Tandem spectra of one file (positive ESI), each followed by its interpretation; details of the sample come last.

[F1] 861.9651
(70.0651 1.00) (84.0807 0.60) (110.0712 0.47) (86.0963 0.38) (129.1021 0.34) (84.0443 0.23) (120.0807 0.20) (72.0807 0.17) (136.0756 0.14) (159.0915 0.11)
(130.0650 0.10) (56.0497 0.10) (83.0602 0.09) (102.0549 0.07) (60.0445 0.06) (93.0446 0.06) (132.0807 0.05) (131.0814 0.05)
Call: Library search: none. No formula scored well. Fragments with one fitting formula: 159.0915 C10H11N2+, 136.0756 C8H10NO+, 130.0650 C9H8N+, 129.1021 C6H13N2O+, 120.0807 C8H10N+, 110.0712 C5H8N3+, 102.0549 C4H8NO2+, 93.0446 C5H5N2+, 86.0963 C5H12N+, 84.0807 C5H10N+, 84.0443 C4H6NO+, 83.0602 C4H7N2+, 72.0807 C4H10N+, 70.0651 C4H8N+, 60.0445 C2H6NO+, 56.0497 C3H6N+. RT 4.9 min.

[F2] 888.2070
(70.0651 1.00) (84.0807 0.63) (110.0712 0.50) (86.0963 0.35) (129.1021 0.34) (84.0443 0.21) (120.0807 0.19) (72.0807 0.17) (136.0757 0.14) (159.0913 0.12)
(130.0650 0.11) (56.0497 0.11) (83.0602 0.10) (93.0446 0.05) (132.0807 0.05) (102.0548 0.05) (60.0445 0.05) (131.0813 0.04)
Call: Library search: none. No formula scored well. Fragments with one fitting formula: 159.0913 C10H11N2+, 136.0757 C8H10NO+, 132.0807 C9H10N+, 130.0650 C9H8N+, 129.1021 C6H13N2O+, 120.0807 C8H10N+, 110.0712 C5H8N3+, 102.0548 C4H8NO2+, 93.0446 C5H5N2+, 86.0963 C5H12N+, 84.0807 C5H10N+, 84.0443 C4H6NO+, 83.0602 C4H7N2+, 72.0807 C4H10N+, 70.0651 C4H8N+, 60.0445 C2H6NO+, 56.0497 C3H6N+. RT 4.9 min.

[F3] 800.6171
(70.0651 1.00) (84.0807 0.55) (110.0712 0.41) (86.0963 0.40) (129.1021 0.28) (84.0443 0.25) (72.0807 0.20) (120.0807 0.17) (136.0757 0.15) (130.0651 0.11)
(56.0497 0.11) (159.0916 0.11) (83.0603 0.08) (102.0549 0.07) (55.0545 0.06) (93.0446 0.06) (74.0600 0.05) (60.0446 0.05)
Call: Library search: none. No formula scored well. Fragments with one fitting formula: 159.0916 C10H11N2+, 136.0757 C8H10NO+, 130.0651 C9H8N+, 129.1021 C6H13N2O+, 120.0807 C8H10N+, 110.0712 C5H8N3+, 102.0549 C4H8NO2+, 93.0446 C5H5N2+, 86.0963 C5H12N+, 84.0807 C5H10N+, 84.0443 C4H6NO+, 83.0603 C4H7N2+, 74.0600 C3H8NO+, 72.0807 C4H10N+, 70.0651 C4H8N+, 60.0446 C2H6NO+, 56.0497 C3H6N+, 55.0545 C4H7+. RT 4.9 min.

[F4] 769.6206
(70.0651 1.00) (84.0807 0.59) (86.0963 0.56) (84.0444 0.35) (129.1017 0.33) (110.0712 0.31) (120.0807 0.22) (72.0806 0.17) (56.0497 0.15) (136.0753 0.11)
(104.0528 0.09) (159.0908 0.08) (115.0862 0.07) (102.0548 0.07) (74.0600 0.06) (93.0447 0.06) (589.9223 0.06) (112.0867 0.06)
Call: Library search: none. No formula scored well. Fragments with one fitting formula: 159.0908 C10H11N2+, 120.0807 C8H10N+, 115.0862 C5H11N2O+, 112.0867 C5H10N3+, 110.0712 C5H8N3+, 102.0548 C4H8NO2+, 93.0447 C5H5N2+, 86.0963 C5H12N+, 84.0807 C5H10N+, 84.0444 C4H6NO+, 74.0600 C3H8NO+, 72.0806 C4H10N+, 70.0651 C4H8N+, 56.0497 C3H6N+. RT 4.9 min.

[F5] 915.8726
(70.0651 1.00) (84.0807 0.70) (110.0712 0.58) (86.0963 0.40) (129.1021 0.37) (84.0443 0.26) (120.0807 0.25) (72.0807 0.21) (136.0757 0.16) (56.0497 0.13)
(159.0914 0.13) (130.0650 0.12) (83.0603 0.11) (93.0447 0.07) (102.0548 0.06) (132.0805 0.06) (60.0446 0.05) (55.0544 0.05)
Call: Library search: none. No formula scored well. Fragments with one fitting formula: 159.0914 C10H11N2+, 136.0757 C8H10NO+, 132.0805 C9H10N+, 130.0650 C9H8N+, 129.1021 C6H13N2O+, 120.0807 C8H10N+, 110.0712 C5H8N3+, 102.0548 C4H8NO2+, 93.0447 C5H5N2+, 86.0963 C5H12N+, 84.0807 C5H10N+, 84.0443 C4H6NO+, 83.0603 C4H7N2+, 72.0807 C4H10N+, 70.0651 C4H8N+, 60.0446 C2H6NO+, 56.0497 C3H6N+, 55.0544 C4H7+. RT 4.9 min.

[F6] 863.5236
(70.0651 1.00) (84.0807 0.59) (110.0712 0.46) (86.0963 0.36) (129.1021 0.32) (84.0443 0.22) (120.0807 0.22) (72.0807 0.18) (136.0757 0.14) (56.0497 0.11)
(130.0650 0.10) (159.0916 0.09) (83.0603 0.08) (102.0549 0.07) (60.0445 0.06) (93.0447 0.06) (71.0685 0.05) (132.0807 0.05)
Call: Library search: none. No formula scored well. Fragments with one fitting formula: 159.0916 C10H11N2+, 136.0757 C8H10NO+, 130.0650 C9H8N+, 129.1021 C6H13N2O+, 120.0807 C8H10N+, 110.0712 C5H8N3+, 102.0549 C4H8NO2+, 93.0447 C5H5N2+, 86.0963 C5H12N+, 84.0807 C5H10N+, 84.0443 C4H6NO+, 83.0603 C4H7N2+, 72.0807 C4H10N+, 70.0651 C4H8N+, 60.0445 C2H6NO+, 56.0497 C3H6N+. RT 4.9 min.

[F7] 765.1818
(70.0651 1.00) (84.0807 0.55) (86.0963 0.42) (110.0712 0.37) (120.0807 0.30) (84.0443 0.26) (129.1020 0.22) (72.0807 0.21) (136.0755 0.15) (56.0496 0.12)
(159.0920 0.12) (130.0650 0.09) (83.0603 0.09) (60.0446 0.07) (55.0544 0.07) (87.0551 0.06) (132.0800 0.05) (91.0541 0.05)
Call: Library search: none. No formula scored well. Fragments with one fitting formula: 159.0920 C10H11N2+, 136.0755 C8H10NO+, 132.0800 C9H10N+, 130.0650 C9H8N+, 120.0807 C8H10N+, 110.0712 C5H8N3+, 91.0541 C7H7+, 87.0551 C3H7N2O+, 86.0963 C5H12N+, 84.0807 C5H10N+, 84.0443 C4H6NO+, 83.0603 C4H7N2+, 72.0807 C4H10N+, 70.0651 C4H8N+, 60.0446 C2H6NO+, 56.0496 C3H6N+, 55.0544 C4H7+. RT 4.9 min.

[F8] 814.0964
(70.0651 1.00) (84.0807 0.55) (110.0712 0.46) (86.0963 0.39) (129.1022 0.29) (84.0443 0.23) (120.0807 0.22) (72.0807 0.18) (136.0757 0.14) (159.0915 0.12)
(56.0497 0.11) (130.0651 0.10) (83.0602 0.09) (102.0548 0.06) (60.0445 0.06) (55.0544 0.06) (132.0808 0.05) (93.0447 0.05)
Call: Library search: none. No formula scored well. Fragments with one fitting formula: 159.0915 C10H11N2+, 136.0757 C8H10NO+, 132.0808 C9H10N+, 130.0651 C9H8N+, 129.1022 C6H13N2O+, 120.0807 C8H10N+, 110.0712 C5H8N3+, 102.0548 C4H8NO2+, 86.0963 C5H12N+, 84.0807 C5H10N+, 84.0443 C4H6NO+, 83.0602 C4H7N2+, 72.0807 C4H10N+, 70.0651 C4H8N+, 60.0445 C2H6NO+, 56.0497 C3H6N+, 55.0544 C4H7+. RT 4.9 min.

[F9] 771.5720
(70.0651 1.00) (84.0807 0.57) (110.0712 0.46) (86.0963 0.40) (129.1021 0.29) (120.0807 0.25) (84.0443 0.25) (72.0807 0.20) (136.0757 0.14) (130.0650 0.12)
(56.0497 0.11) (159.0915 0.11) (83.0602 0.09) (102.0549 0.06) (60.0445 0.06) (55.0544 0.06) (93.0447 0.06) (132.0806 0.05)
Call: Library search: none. No formula scored well. Fragments with one fitting formula: 159.0915 C10H11N2+, 136.0757 C8H10NO+, 132.0806 C9H10N+, 130.0650 C9H8N+, 129.1021 C6H13N2O+, 120.0807 C8H10N+, 110.0712 C5H8N3+, 102.0549 C4H8NO2+, 93.0447 C5H5N2+, 86.0963 C5H12N+, 84.0807 C5H10N+, 84.0443 C4H6NO+, 83.0602 C4H7N2+, 72.0807 C4H10N+, 70.0651 C4H8N+, 60.0445 C2H6NO+, 56.0497 C3H6N+, 55.0544 C4H7+. RT 4.9 min.

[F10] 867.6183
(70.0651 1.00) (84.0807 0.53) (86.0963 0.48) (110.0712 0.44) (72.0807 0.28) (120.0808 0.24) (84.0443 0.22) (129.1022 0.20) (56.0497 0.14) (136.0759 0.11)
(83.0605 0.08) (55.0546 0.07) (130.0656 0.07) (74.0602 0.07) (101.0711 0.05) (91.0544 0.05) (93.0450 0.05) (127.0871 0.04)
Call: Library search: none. No formula scored well. Fragments with one fitting formula: 136.0759 C8H10NO+, 130.0656 C9H8N+, 129.1022 C6H13N2O+, 120.0808 C8H10N+, 110.0712 C5H8N3+, 101.0711 C4H9N2O+, 91.0544 C7H7+, 86.0963 C5H12N+, 84.0807 C5H10N+, 84.0443 C4H6NO+, 83.0605 C4H7N2+, 74.0602 C3H8NO+, 72.0807 C4H10N+, 70.0651 C4H8N+, 56.0497 C3H6N+, 55.0546 C4H7+. RT 4.9 min.

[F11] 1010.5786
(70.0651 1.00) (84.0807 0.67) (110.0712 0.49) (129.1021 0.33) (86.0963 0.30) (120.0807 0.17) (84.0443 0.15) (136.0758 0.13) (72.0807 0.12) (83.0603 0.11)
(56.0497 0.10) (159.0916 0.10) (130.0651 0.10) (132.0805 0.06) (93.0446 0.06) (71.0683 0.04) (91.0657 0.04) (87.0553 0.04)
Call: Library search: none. No formula scored well. Fragments with one fitting formula: 159.0916 C10H11N2+, 136.0758 C8H10NO+, 132.0805 C9H10N+, 130.0651 C9H8N+, 129.1021 C6H13N2O+, 120.0807 C8H10N+, 110.0712 C5H8N3+, 93.0446 C5H5N2+, 86.0963 C5H12N+, 84.0807 C5H10N+, 84.0443 C4H6NO+, 83.0603 C4H7N2+, 72.0807 C4H10N+, 70.0651 C4H8N+, 56.0497 C3H6N+. RT 4.9 min.

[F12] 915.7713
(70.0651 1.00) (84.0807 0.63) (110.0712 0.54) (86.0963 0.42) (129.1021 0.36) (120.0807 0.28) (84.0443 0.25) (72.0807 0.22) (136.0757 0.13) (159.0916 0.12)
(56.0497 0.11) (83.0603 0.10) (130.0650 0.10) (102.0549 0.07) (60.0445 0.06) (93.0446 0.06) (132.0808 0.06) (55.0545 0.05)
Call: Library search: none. No formula scored well. Fragments with one fitting formula: 159.0916 C10H11N2+, 136.0757 C8H10NO+, 132.0808 C9H10N+, 130.0650 C9H8N+, 129.1021 C6H13N2O+, 120.0807 C8H10N+, 110.0712 C5H8N3+, 102.0549 C4H8NO2+, 93.0446 C5H5N2+, 86.0963 C5H12N+, 84.0807 C5H10N+, 84.0443 C4H6NO+, 83.0603 C4H7N2+, 72.0807 C4H10N+, 70.0651 C4H8N+, 60.0445 C2H6NO+, 56.0497 C3H6N+. RT 4.9 min.

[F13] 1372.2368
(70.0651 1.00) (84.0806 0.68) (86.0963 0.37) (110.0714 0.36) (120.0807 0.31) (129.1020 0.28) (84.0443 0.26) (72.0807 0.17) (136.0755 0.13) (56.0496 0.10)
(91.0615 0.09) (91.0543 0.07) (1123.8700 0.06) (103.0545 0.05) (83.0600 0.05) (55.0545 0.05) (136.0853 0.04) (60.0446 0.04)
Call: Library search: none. No formula scored well. Fragments with one fitting formula: 136.0755 C8H10NO+, 129.1020 C6H13N2O+, 120.0807 C8H10N+, 103.0545 C8H7+, 91.0543 C7H7+, 86.0963 C5H12N+, 84.0806 C5H10N+, 84.0443 C4H6NO+, 72.0807 C4H10N+, 70.0651 C4H8N+, 56.0496 C3H6N+. RT 4.9 min.

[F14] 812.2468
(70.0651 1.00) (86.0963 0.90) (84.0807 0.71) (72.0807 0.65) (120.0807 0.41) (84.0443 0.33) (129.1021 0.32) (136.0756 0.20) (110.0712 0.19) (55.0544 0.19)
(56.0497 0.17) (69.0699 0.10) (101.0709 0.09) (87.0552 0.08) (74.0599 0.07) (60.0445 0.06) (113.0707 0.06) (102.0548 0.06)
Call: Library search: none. No formula scored well. Fragments with one fitting formula: 136.0756 C8H10NO+, 129.1021 C6H13N2O+, 120.0807 C8H10N+, 113.0707 C5H9N2O+, 110.0712 C5H8N3+, 102.0548 C4H8NO2+, 101.0709 C4H9N2O+, 87.0552 C3H7N2O+, 86.0963 C5H12N+, 84.0807 C5H10N+, 84.0443 C4H6NO+, 74.0599 C3H8NO+, 72.0807 C4H10N+, 70.0651 C4H8N+, 69.0699 C5H9+, 60.0445 C2H6NO+, 56.0497 C3H6N+, 55.0544 C4H7+. RT 4.9 min.

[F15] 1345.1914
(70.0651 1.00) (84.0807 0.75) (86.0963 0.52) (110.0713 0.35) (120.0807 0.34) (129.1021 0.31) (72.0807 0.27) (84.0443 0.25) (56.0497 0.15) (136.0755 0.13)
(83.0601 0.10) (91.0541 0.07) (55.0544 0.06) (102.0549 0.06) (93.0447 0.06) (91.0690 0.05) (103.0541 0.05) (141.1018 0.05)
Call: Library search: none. No formula scored well. Fragments with one fitting formula: 136.0755 C8H10NO+, 129.1021 C6H13N2O+, 120.0807 C8H10N+, 110.0713 C5H8N3+, 102.0549 C4H8NO2+, 93.0447 C5H5N2+, 91.0541 C7H7+, 86.0963 C5H12N+, 84.0807 C5H10N+, 84.0443 C4H6NO+, 83.0601 C4H7N2+, 72.0807 C4H10N+, 70.0651 C4H8N+, 56.0497 C3H6N+, 55.0544 C4H7+. RT 4.9 min.

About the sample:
Organism: Mus musculus
Mass spectrometer: Q Exactive
Study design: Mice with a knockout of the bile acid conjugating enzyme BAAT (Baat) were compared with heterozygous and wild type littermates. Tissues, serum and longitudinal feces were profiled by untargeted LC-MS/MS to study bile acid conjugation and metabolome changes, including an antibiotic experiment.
Run details: genotype: Baat knockout; extract: 70% methanol; material: liver
Data set: BAAT knockout mouse metabolome
Tags: Mouse, bile acid, BAAT
Accession: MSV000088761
